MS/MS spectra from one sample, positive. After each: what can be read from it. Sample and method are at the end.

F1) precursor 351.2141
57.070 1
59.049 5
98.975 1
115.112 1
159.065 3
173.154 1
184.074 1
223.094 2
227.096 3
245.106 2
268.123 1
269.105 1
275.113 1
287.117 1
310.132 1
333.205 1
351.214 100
Best ion formula, uncertain: C18H32NaO5+. This scan alone may not settle the call. tR 5.8 min.
Peak assignments: 57.070: C4H9+; 59.049: C3H7O+; 115.112: C7H15O+; 159.065: C7H11O4+; 173.154: C10H21O2+; 184.074: C9H12O4+•; 223.094: C10H16NaO4+; 351.214: C18H32NaO5+ precursor

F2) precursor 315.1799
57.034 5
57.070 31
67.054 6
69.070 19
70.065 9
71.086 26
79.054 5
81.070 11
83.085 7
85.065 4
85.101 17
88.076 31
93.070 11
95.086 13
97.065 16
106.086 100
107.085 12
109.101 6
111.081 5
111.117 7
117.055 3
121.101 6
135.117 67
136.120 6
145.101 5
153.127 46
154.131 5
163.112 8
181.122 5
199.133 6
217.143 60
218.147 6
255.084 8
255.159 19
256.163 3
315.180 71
Composition C16H27O6+; not identified further. tR 5.9 min.
Peak assignments: 57.034: C3H5O+; 57.070: C4H9+; 67.054: C5H7+; 69.070: C5H9+; 71.086: C5H11+; 79.054: C6H7+; 81.070: C6H9+; 83.085: C6H11+; 85.101: C6H13+; 93.070: C7H9+; 95.086: C7H11+; 97.065: C6H9O+; 107.085: C8H11+; 109.101: C8H13+; 111.081: C7H11O+; 111.117: C8H15+; 121.101: C9H13+; 135.117: C10H15+; 145.101: C11H13+; 153.127: C10H17O+; 163.112: C11H15O+; 181.122: C11H17O2+; 199.133: C11H19O3+; 217.143: C11H21O4+ (loss of C5H6O2); 255.159: C14H23O4+ (loss of C2H4O2); 315.180: C16H27O6+ precursor

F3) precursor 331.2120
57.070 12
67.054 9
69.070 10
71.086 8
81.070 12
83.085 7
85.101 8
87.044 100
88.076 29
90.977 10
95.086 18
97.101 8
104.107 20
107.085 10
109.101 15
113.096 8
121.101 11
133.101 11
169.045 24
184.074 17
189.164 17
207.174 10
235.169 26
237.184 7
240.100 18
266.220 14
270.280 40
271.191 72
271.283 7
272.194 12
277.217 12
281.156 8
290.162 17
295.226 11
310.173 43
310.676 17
Precursor loses C2H4O2 to 271.191. By mass alone: 121.101 C9H13+, 113.096 C7H13O+, 109.101 C8H13+, 107.085 C8H11+, 104.107 C5H14NO+, 97.101 C7H13+, 95.086 C7H11+, 88.076 C4H10NO+, 87.044 C4H7O2+, 85.101 C6H13+, 83.085 C6H11+, 81.070 C6H9+, 71.086 C5H11+, 69.070 C5H9+, 67.054 C5H7+, 57.070 C4H9+. tR 5.7 min.

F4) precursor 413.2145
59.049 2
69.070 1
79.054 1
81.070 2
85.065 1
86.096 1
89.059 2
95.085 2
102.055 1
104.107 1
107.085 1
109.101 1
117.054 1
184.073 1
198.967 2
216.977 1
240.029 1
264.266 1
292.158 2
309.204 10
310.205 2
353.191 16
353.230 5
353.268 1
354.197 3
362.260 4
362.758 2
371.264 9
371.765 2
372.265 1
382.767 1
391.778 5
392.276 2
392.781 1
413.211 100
By mass alone: 117.054 C5H9O3+, 95.085 C7H11+, 89.059 C4H9O2+, 86.096 C5H12N+, 81.070 C6H9+, 59.049 C3H7O+. tR 5.3 min.

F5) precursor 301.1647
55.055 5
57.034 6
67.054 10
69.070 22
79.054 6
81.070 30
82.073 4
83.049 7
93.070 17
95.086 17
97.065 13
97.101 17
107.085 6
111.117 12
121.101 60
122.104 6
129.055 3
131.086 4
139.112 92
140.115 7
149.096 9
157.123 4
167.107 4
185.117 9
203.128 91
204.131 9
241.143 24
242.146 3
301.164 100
Tentative formulas, best first: C15H25O6+, score 0.76. If C15H25O6+: assigned ions: 241.143 C13H21O4+, 203.128 C10H19O4+, 185.117 C10H17O3+, 167.107 C10H15O2+, 157.123 C9H17O2+, 149.096 C10H13O+, 139.112 C9H15O+, 131.086 C10H11+, 121.101 C9H13+, 111.117 C8H15+, 107.085 C8H11+, 97.101 C7H13+, 97.065 C6H9O+, 95.086 C7H11+, 93.070 C7H9+, 83.049 C5H7O+, 81.070 C6H9+, 79.054 C6H7+, 69.070 C5H9+, 67.054 C5H7+, 57.034 C3H5O+, 55.055 C4H7+. Precursor loses C2H4O2 to 241.143, C6H10O5 to 139.112, C6H12O6 to 121.101. tR 5.5 min.

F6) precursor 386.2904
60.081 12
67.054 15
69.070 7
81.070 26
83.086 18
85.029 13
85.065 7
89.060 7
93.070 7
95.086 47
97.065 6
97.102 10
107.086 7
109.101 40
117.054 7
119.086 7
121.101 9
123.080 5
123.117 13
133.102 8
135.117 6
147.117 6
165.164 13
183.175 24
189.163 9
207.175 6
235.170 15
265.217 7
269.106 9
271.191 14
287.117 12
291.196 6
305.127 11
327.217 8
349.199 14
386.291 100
Best ion formula, uncertain: C21H40NO5+. tR 5.4 min.
Ranked candidates for C21H36O5 [M+NH4]+: Carboprost, CCCCCC(C)(O)C=CC1C(O)CC(O)C1CC=CCCCC(=O)O (30%); other (70%)
Peak assignments: 60.081: C3H10N+; 67.054: C5H7+; 69.070: C5H9+; 81.070: C6H9+; 83.086: C6H11+; 85.029: C4H5O2+; 85.065: C5H9O+; 93.070: C7H9+; 95.086: C7H11+; 97.065: C6H9O+; 97.102: C7H13+; 107.086: C8H11+; 109.101: C8H13+; 117.054: C5H9O3+; 119.086: C9H11+; 121.101: C9H13+; 123.080: C8H11O+; 123.117: C9H15+; 133.102: C10H13+; 135.117: C10H15+; 147.117: C11H15+; 165.164: C12H21+; 183.175: C12H23O+; 189.163: C14H21+; 207.175: C14H23O+; 265.217: C17H29O2+; 271.191: C15H27O4+; 291.196: C18H27O3+ (loss of C3H13NO2); 327.217: C18H31O5+ (loss of C3H9N); 386.291: C21H40NO5+ precursor

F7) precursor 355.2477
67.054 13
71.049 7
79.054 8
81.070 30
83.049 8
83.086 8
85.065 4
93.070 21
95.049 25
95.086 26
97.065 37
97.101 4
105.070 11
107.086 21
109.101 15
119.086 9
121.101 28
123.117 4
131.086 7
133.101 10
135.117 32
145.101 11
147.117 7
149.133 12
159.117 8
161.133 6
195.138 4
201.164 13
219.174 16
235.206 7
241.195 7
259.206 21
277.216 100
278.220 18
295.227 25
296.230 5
C20H35O5+; most likely C20H34O5 as [M+H]+. No structure assigned. tR 5.8 min.
Peak assignments: 67.054: C5H7+; 71.049: C4H7O+; 79.054: C6H7+; 81.070: C6H9+; 83.049: C5H7O+; 83.086: C6H11+; 85.065: C5H9O+; 93.070: C7H9+; 95.049: C6H7O+; 95.086: C7H11+; 97.065: C6H9O+; 97.101: C7H13+; 105.070: C8H9+; 107.086: C8H11+; 109.101: C8H13+; 119.086: C9H11+; 121.101: C9H13+; 123.117: C9H15+; 131.086: C10H11+; 133.101: C10H13+; 135.117: C10H15+; 145.101: C11H13+; 147.117: C11H15+; 149.133: C11H17+; 159.117: C12H15+; 161.133: C12H17+; 195.138: C12H19O2+; 219.174: C15H23O+; 235.206: C16H27O+; 241.195: C18H25+; 259.206: C18H27O+ (loss of C2H8O4); 277.216: C18H29O2+ (loss of C2H6O3); 295.227: C18H31O3+ (loss of C2H4O2)

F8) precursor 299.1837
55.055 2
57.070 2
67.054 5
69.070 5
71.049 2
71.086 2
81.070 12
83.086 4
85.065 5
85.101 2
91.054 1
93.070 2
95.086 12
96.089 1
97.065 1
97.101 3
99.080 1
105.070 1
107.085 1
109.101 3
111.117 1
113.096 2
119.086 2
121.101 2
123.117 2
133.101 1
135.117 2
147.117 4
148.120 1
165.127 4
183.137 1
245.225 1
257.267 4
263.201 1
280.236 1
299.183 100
By mass alone: 165.127 C11H17O+, 147.117 C11H15+, 135.117 C10H15+, 133.101 C10H13+, 123.117 C9H15+, 121.101 C9H13+, 119.086 C9H11+, 113.096 C7H13O+, 111.117 C8H15+, 109.101 C8H13+, 107.085 C8H11+, 105.070 C8H9+, 99.080 C6H11O+, 97.101 C7H13+, 97.065 C6H9O+, 95.086 C7H11+, 93.070 C7H9+, 91.054 C7H7+, 85.101 C6H13+, 85.065 C5H9O+, 83.086 C6H11+, 81.070 C6H9+, 71.086 C5H11+, 71.049 C4H7O+, 69.070 C5H9+, 67.054 C5H7+, 57.070 C4H9+, 55.055 C4H7+. tR 5.5 min.

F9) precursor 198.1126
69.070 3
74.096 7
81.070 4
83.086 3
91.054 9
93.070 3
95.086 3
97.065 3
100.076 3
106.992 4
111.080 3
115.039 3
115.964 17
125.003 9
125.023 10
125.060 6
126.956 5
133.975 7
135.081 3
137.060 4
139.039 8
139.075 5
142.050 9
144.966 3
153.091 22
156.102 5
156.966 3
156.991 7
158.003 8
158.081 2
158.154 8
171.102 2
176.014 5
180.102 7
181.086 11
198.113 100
Best ion formula, uncertain: C10H16NO3+. tR 5.7 min.
Peak assignments: 69.070: C5H9+; 74.096: C4H12N+; 81.070: C6H9+; 83.086: C6H11+; 91.054: C7H7+; 93.070: C7H9+; 95.086: C7H11+; 97.065: C6H9O+; 100.076: C5H10NO+ (loss of C5H6O2); 111.080: C7H11O+ (loss of C3H5NO2); 115.039: C5H7O3+ (loss of C5H9N); 125.023: C6H5O3+ (loss of C4H11N); 125.060: C7H9O2+ (loss of C3H7NO); 135.081: C9H11O+ (loss of CH5NO2); 137.060: C8H9O2+ (loss of C2H7NO); 139.039: C7H7O3+ (loss of C3H9N); 139.075: C8H11O2+ (loss of C2H5NO); 142.050: C6H8NO3+ (loss of C4H8); 153.091: C9H13O2+ (loss of CH3NO); 156.102: C8H14NO2+ (loss of C2H2O); 158.081: C7H12NO3+ (loss of C3H4); 171.102: C9H15O3+ (loss of HCN); 180.102: C10H14NO2+ (loss of H2O); 181.086: C10H13O3+ (loss of NH3); 198.113: C10H16NO3+ precursor

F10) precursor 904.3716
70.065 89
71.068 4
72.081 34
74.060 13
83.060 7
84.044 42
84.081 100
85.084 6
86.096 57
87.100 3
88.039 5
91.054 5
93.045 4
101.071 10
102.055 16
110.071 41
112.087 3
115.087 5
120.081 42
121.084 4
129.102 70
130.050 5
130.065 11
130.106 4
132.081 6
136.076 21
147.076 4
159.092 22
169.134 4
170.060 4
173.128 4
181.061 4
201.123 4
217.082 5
By mass alone: 159.092 C10H11N2+, 136.076 C8H10NO+, 132.081 C9H10N+, 130.065 C9H8N+, 130.050 C5H8NO3+, 129.102 C6H13N2O+, 120.081 C8H10N+, 115.087 C5H11N2O+, 110.071 C5H8N3+, 102.055 C4H8NO2+, 101.071 C4H9N2O+, 86.096 C5H12N+, 84.081 C5H10N+, 84.044 C4H6NO+, 83.060 C4H7N2+, 74.060 C3H8NO+, 72.081 C4H10N+, 70.065 C4H8N+. tR 5.3 min.

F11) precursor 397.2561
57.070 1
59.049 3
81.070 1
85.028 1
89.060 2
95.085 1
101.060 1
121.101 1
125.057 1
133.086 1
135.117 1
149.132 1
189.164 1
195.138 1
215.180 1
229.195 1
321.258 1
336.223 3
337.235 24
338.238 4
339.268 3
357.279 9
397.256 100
C20H38NaO6+; most likely C20H38O6 as [M+Na]+. No structure assigned. tR 5.5 min.
Peak assignments: 59.049: C3H7O+; 81.070: C6H9+; 85.028: C4H5O2+; 89.060: C4H9O2+; 95.085: C7H11+; 101.060: C5H9O2+; 125.057: C5H10NaO2+; 195.138: C12H19O2+; 215.180: C16H23+; 337.235: C18H34NaO4+ (loss of C2H4O2); 397.256: C20H38NaO6+ precursor

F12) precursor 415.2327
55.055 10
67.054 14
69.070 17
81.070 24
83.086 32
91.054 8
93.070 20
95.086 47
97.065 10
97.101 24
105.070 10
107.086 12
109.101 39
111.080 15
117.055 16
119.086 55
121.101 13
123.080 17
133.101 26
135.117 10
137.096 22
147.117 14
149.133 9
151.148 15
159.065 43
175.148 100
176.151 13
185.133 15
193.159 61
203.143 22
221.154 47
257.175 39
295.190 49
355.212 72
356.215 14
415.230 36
C21H35O8+; most likely C21H34O8 as [M+H]+. No structure assigned. tR 5.8 min.
Peak assignments: 55.055: C4H7+; 67.054: C5H7+; 69.070: C5H9+; 81.070: C6H9+; 83.086: C6H11+; 91.054: C7H7+; 93.070: C7H9+; 95.086: C7H11+; 97.065: C6H9O+; 97.101: C7H13+; 105.070: C8H9+; 107.086: C8H11+; 109.101: C8H13+; 111.080: C7H11O+; 117.055: C5H9O3+; 119.086: C9H11+; 121.101: C9H13+; 123.080: C8H11O+; 133.101: C10H13+; 135.117: C10H15+; 137.096: C9H13O+; 147.117: C11H15+; 149.133: C11H17+; 151.148: C11H19+; 159.065: C7H11O4+; 175.148: C13H19+; 185.133: C14H17+; 193.159: C13H21O+; 203.143: C14H19O+; 221.154: C14H21O2+; 257.175: C14H25O4+; 295.190: C17H27O4+; 355.212: C19H31O6+ (loss of C2H4O2); 415.230: C21H35O8+ precursor

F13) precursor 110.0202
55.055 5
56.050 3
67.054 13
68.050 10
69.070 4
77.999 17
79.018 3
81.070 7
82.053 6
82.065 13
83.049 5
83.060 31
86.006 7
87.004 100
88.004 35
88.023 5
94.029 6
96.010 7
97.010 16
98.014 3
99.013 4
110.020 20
Likely magnesium adduct ion: MgC2H4N3O+. tR 5.3 min.

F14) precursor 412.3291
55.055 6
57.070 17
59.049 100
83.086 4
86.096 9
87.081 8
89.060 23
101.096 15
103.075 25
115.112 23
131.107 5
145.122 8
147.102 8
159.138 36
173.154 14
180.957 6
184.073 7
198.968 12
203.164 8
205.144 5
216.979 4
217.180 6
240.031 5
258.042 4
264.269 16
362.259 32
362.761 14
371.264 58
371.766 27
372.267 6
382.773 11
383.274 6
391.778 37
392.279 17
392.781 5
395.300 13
By mass alone: 173.154 C10H21O2+, 159.138 C9H19O2+, 147.102 C7H15O3+, 145.122 C8H17O2+, 115.112 C7H15O+, 103.075 C5H11O2+, 101.096 C6H13O+, 89.060 C4H9O2+, 87.081 C5H11O+, 86.096 C5H12N+, 59.049 C3H7O+, 57.070 C4H9+, 55.055 C4H7+. tR 5.7 min.

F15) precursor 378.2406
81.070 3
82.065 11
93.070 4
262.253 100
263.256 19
Composition C18H37NO5P+; not identified further. Much of the strong signal is not assigned to this ion. tR 5.6 min.

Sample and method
Species: Baboon
Instrument: Q Exactive
Preparation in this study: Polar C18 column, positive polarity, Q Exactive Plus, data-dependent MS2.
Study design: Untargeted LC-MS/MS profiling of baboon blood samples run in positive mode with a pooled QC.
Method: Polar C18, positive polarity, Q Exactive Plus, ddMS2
Material: blood
Project: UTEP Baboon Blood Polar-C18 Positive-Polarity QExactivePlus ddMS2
